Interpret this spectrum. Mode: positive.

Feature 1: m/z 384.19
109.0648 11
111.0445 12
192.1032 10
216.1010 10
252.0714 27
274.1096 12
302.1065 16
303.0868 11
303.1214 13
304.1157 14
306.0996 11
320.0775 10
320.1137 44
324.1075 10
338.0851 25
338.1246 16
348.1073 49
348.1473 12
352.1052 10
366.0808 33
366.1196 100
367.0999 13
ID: Fragments with one fitting formula: 111.0445 C6H7O2+. No confident formula. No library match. tR 2.6 min.

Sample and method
Study organism: Pseudonitzschia
Mass spectrometer: Q-Exactive
Preparation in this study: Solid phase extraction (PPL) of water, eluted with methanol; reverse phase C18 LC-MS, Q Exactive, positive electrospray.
Sample: setting: coastal seawater site; material: coastal seawater dissolved organic matter; extract: unfiltered
Project: Pseudonitzschia Metabolomes
